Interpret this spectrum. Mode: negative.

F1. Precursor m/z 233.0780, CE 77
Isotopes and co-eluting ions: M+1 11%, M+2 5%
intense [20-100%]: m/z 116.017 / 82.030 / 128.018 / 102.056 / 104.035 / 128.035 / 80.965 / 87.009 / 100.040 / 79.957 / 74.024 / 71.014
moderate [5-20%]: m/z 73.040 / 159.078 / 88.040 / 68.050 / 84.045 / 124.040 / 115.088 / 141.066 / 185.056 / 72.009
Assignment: Mass differences fit C2H2O3 to 159.078, C5H7NO3 to 104.035. Low-mass fragments fit 159.078 C6H11N2O3-, 141.066 C6H9N2O2-, 128.035 C5H6NO3-, 124.040 C6H6NO2-, 115.088 C5H11N2O-, 104.035 C3H6NO3-, 102.056 C4H8NO2-, 100.040 C4H6NO2-, 88.040 C3H6NO2-, 87.009 C3H3O3-, 84.045 C4H6NO-, 82.030 C4H4NO-, 74.024 C2H4NO2-, 73.040 C2H5N2O-, 72.009 C2H2NO2-, 71.014 C3H3O2-, 68.050 C4H6N-. Eluted at 16.0 min.

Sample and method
Study organism: Mus musculus
Acquired on: Thermo Q Exactive Orbitrap
Run details: material: Feces; chromatography: HILIC; Merck SeQuant ZIC-pHILIC (150 x 2.1mm,5um)
Study: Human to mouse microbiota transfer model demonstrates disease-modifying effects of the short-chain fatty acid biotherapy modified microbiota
